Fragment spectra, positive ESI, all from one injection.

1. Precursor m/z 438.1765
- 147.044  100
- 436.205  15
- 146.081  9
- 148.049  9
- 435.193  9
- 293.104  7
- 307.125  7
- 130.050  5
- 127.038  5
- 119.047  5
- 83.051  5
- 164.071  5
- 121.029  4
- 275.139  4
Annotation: Ion C21H28NO9+, likely [M+NH4]+ of C21H24O9; structure open. This scan alone may not settle the call. Elutes at 163 s.
Assigned peaks: 147.044: C9H7O2+ | 127.038: C6H7O3+ | 121.029: C7H5O2+

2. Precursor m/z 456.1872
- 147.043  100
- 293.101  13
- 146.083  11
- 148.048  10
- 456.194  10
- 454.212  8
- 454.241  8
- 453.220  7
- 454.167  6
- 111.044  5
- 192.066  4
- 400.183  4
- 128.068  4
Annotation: Best ion formula, uncertain: C21H30NO10+. This ion alone may not settle the call. Elutes at 167 s.
Assigned peaks: 293.101: C15H17O6+ | 192.066: C10H10NO3+ | 147.043: C9H7O2+ | 111.044: C6H7O2+

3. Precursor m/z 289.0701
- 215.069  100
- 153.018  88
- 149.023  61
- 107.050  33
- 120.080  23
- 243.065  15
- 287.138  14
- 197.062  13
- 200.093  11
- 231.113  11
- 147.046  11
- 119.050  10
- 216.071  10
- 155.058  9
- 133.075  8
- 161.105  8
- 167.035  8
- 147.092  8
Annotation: Mass differences fit CH2O2 to 243.065, C2H2O3 to 215.069. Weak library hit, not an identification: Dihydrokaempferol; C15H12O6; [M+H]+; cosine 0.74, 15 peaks. Elutes at 170 s.

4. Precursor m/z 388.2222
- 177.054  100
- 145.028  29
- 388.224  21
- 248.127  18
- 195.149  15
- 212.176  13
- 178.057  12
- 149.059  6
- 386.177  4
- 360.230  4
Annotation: Ion C21H30N3O4+, likely [M+H]+ of C21H29N3O4; structure open. Elutes at 171 s.
Assigned peaks: 388.224: C21H30N3O4+ (precursor) | 248.127: C14H18NO3+ | 195.149: C11H19N2O+ | 177.054: C10H9O3+ | 149.059: C9H9O2+ | 145.028: C9H5O2+

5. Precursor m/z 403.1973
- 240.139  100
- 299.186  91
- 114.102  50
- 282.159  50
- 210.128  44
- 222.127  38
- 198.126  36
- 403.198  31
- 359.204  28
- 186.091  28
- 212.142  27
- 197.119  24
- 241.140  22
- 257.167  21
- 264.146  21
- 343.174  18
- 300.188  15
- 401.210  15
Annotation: Mass differences fit C2H4O2 to 343.174. Candidate ion formulas, none certain: C20H27N4O5+ (85% of fragment height). Elutes at 173 s.

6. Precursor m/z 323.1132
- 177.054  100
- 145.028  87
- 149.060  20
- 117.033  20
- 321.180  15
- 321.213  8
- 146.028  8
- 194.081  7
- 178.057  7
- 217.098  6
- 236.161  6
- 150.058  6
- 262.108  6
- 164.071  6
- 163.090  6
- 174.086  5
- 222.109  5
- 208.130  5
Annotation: Ion C16H19O7+, likely [M+H]+ of C16H18O7; structure open. This scan alone may not settle the call. Elutes at 183 s.
Assigned peaks: 177.054: C10H9O3+ | 149.060: C9H9O2+ | 145.028: C9H5O2+ | 117.033: C8H5O+

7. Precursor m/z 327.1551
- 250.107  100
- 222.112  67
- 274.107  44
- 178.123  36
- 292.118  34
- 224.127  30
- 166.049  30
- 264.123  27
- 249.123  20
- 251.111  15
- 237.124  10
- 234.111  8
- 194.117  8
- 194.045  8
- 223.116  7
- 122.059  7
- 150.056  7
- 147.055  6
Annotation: Ion C15H23N2O6+, likely [M+H]+ of C15H22N2O6; structure open. Elutes at 191 s.
Assigned peaks: 292.118: C15H18NO5+ | 274.107: C15H16NO4+ | 264.123: C14H18NO4+ | 250.107: C13H16NO4+ | 249.123: C13H17N2O3+ | 237.124: C12H17N2O3+ | 234.111: C13H16NO3+ | 224.127: C12H18NO3+ | 222.112: C12H16NO3+ | 194.117: C11H16NO2+ | 194.045: C9H8NO4+ | 178.123: C11H16NO+ | 166.049: C8H8NO3+ | 150.056: C8H8NO2+ | 147.055: C8H7N2O+ | 122.059: C7H8NO+

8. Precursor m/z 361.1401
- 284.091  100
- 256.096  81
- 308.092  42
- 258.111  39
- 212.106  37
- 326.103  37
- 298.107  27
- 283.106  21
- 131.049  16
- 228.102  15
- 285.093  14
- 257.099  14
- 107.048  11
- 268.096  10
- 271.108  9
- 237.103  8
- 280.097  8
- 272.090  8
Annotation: Ion C18H21N2O6+, likely [M+H]+ of C18H20N2O6; structure open. This scan alone may not settle the call. Elutes at 193 s.
Assigned peaks: 326.103: C18H16NO5+ | 308.092: C18H14NO4+ | 298.107: C17H16NO4+ | 284.091: C16H14NO4+ | 283.106: C16H15N2O3+ | 280.097: C17H14NO3+ | 272.090: C15H14NO4+ | 271.108: C15H15N2O3+ | 268.096: C16H14NO3+ | 258.111: C15H16NO3+ | 256.096: C15H14NO3+ | 237.103: C15H13N2O+ | 228.102: C14H14NO2+ | 212.106: C14H14NO+ | 131.049: C9H7O+ | 107.048: C7H7O+

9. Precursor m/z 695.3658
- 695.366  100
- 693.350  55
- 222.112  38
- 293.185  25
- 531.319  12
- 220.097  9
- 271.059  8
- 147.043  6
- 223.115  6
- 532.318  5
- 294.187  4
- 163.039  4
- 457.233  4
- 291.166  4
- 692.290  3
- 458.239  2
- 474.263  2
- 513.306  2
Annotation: Ion C37H51N4O9+, likely [M+H]+ of C37H50N4O9; structure open. Elutes at 196 s.
Assigned peaks: 695.366: C37H51N4O9+ (precursor) | 532.318: C32H42N3O4+ | 474.263: C30H36NO4+ | 458.239: C22H36NO9+ | 293.185: C16H25N2O3+ | 291.166: C11H23N4O5+ | 222.112: C12H16NO3+ | 220.097: C12H14NO3+ | 163.039: C9H7O3+ | 147.043: C9H7O2+
Ranked candidates for C37H50N4O9 [M+H]+: O=C(CCc1ccc(O)c(O)c1)NCCCNCCCCN(CCCNC(=O)CCc1ccc(O)c(O)c1)C(=O)CCc1ccc(O)c(O)c1 (in silico) (18%) | NCCCN(CCCCN(CCCNC(=O)CCc1ccc(O)c(O)c1)C(=O)CCc1ccc(O)c(O)c1)C(=O)CCc1ccc(O)c(O)c1 (17%) | NCCCNCCCCNCCC(C(=O)CCc1ccc(O)c(O)c1)N(C(=O)CCc1ccc(O)c(O)c1)C(=O)CCc1ccc(O)c(O)c1 (5%) | other (60%)

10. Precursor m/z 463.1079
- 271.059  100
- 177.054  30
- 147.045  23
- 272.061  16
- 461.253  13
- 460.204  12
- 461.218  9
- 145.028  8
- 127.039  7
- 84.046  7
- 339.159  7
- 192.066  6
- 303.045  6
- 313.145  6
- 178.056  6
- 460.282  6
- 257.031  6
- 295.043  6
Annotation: Best ion formula, uncertain: C24H25Cl2O5+. Elutes at 199 s.
Assigned peaks: 339.159: C21H23O4+ | 313.145: C19H21O4+ | 271.059: C15H11O5+ | 177.054: C10H9O3+ | 147.045: C9H7O2+ | 145.028: C9H5O2+ | 127.039: C6H7O3+

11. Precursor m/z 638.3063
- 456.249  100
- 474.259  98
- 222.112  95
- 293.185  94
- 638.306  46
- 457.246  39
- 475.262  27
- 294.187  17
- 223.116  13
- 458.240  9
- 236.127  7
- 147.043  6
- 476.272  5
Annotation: Tentatively O=C(CCc1ccc(O)c(O)c1)NCCCCN(CCCNC(=O)CCc1ccc(O)c(O)c1)C(=O)CCc1ccc(O)c(O)c1 (C34H43N3O9, [M+H]+). Elutes at 215 s.
Assigned peaks: 638.306: C34H44N3O9+ (precursor) | 474.259: C25H36N3O6+ | 457.246: C29H33N2O3+ | 293.185: C16H25N2O3+ | 236.127: C13H18NO3+ | 222.112: C12H16NO3+ | 147.043: C9H7O2+
Ranked candidates for C34H43N3O9 [M+H]+: O=C(CCc1ccc(O)c(O)c1)NCCCCN(CCCNC(=O)CCc1ccc(O)c(O)c1)C(=O)CCc1ccc(O)c(O)c1 (59%) | other (41%)

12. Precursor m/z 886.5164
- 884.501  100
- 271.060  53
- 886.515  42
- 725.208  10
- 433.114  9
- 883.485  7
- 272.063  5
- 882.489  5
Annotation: Best ion formula, uncertain: C45H76NO16+. The call may need more than this one scan. Elutes at 229 s.

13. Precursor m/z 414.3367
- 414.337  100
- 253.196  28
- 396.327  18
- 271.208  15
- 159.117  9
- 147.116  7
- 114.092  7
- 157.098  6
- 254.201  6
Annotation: Tentatively Solasodine, CC1CCC2(NC1)OC1CC3C4CC=C5CC(O)CCC5(C)C4CCC3(C)C1C2C (C27H43NO2, [M+H]+). Elutes at 237 s.
Assigned peaks: 414.337: C27H44NO2+ (precursor) | 396.327: C27H42NO+ | 253.196: C19H25+ | 159.117: C12H15+ | 147.116: C11H15+ | 114.092: C6H12NO+
Ranked candidates for C27H43NO2 [M+H]+: Solasodine, CC1CCC2(NC1)OC1CC3C4CC=C5CC(O)CCC5(C)C4CCC3(C)C1C2C (70%) | CC1=C(CCC(C)CN)OC2CC3C4CC=C5CC(O)CCC5(C)C4CCC3(C)C12 (5%) | CC1CCC2(NC1)OC1CC3C4CC=C5CC(O)CCC5(C)C4CCC3C1(C)C2C (3%) | CC1CCC2(NC1)OC1CC3C4CCC5CCC=C(O)C5(C)C4CCC3(C)C1C2C (3%) | other (19%)

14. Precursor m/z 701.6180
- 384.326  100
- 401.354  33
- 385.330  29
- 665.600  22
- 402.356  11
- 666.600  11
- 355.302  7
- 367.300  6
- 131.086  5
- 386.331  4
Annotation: Best ion formula, uncertain: C44H81N2O4+. Class: Fatty Acyls. Elutes at 546 s.
Assigned peaks: 666.600: C44H78N2O2+• | 665.600: C44H77N2O2+ | 401.354: C26H45N2O+ | 384.326: C26H42NO+ | 367.300: C26H39O+ | 131.086: C10H11+
Ranked candidates for C44H80N2O4 [M+H]+: CCCCCCC(O)CCCCCCCCCCC(=O)NCc1cccc(CNC(=O)CCCCCCCCCCC(O)CCCCCC)c1 (28%) | CCCCCCC(O)CCCCCCCCCCC(=O)NCc1ccc(CNC(=O)CCCCCCCCCCC(O)CCCCCC)cc1 (17%) | CCCCCCCC(O)CCCCCCCCCC(=O)NCc1cccc(CNC(=O)CCCCCCCCCC(O)CCCCCCC)c1 (3%) | other (52%)

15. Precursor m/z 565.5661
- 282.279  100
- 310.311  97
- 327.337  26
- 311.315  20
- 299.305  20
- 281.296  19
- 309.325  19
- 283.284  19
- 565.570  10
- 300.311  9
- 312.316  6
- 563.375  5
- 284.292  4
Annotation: Likely N-[2-(hexadecanoylamino)ethyl]octadecanamide, CCCCCCCCCCCCCCCCCC(=O)NCCNC(=O)CCCCCCCCCCCCCCC or a close isomer (C36H72N2O2, [M+H]+). Elutes at 587 s.
Assigned peaks: 565.570: C36H73N2O2+ (precursor) | 327.337: C20H43N2O+ | 310.311: C20H40NO+ | 309.325: C20H41N2+ | 299.305: C18H39N2O+ | 282.279: C18H36NO+ | 281.296: C18H37N2+
Ranked candidates for C36H72N2O2 [M+H]+: N-[2-(hexadecanoylamino)ethyl]octadecanamide, CCCCCCCCCCCCCCCCCC(=O)NCCNC(=O)CCCCCCCCCCCCCCC (73%) | other (27%)

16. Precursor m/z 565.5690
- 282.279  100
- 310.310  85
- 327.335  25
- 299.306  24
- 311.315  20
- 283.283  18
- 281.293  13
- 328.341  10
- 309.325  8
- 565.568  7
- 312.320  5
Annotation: Likely N-[2-(hexadecanoylamino)ethyl]octadecanamide, CCCCCCCCCCCCCCCCCC(=O)NCCNC(=O)CCCCCCCCCCCCCCC or a close isomer (C36H72N2O2, [M+H]+). Elutes at 588 s.
Assigned peaks: 565.568: C36H73N2O2+ (precursor) | 327.335: C20H43N2O+ | 310.310: C20H40NO+ | 309.325: C20H41N2+ | 299.306: C18H39N2O+ | 282.279: C18H36NO+ | 281.293: C18H37N2+
Ranked candidates for C36H72N2O2 [M+H]+: N-[2-(hexadecanoylamino)ethyl]octadecanamide, CCCCCCCCCCCCCCCCCC(=O)NCCNC(=O)CCCCCCCCCCCCCCC (73%) | other (27%)

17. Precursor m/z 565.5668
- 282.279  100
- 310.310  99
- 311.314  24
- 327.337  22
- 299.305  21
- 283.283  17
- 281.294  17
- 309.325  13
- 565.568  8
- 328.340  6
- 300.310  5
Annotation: Likely N-[2-(hexadecanoylamino)ethyl]octadecanamide, CCCCCCCCCCCCCCCCCC(=O)NCCNC(=O)CCCCCCCCCCCCCCC or a close isomer (C36H72N2O2, [M+H]+). Elutes at 590 s.
Assigned peaks: 565.568: C36H73N2O2+ (precursor) | 327.337: C20H43N2O+ | 310.310: C20H40NO+ | 309.325: C20H41N2+ | 299.305: C18H39N2O+ | 282.279: C18H36NO+ | 281.294: C18H37N2+
Ranked candidates for C36H72N2O2 [M+H]+: N-[2-(hexadecanoylamino)ethyl]octadecanamide, CCCCCCCCCCCCCCCCCC(=O)NCCNC(=O)CCCCCCCCCCCCCCC (73%) | other (27%)

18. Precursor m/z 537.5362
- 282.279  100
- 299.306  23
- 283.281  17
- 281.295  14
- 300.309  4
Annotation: Tentatively N-[2-(hexadecanoylamino)ethyl]hexadecanamide, CCCCCCCCCCCCCCCC(=O)NCCNC(=O)CCCCCCCCCCCCCCC or a related isomer (C34H68N2O2, [M+H]+). Elutes at 689 s.
Assigned peaks: 299.306: C18H39N2O+ | 282.279: C18H36NO+ | 281.295: C18H37N2+
Ranked candidates for C34H68N2O2 [M+H]+: N-[2-(hexadecanoylamino)ethyl]hexadecanamide, CCCCCCCCCCCCCCCC(=O)NCCNC(=O)CCCCCCCCCCCCCCC (68%) | other (32%)

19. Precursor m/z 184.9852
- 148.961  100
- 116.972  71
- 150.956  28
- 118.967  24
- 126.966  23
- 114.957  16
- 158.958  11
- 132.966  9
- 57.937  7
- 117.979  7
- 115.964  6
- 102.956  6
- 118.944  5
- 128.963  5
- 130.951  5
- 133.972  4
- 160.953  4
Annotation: Likely inorganic or metal-containing ion. Elutes at 735 s.

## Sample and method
Source: Solanum tuberosum
Mass spectrometer: maXis
Preparation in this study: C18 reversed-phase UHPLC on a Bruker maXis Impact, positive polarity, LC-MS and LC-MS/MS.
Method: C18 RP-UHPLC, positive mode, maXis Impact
Title: Food potato 2018
Accession: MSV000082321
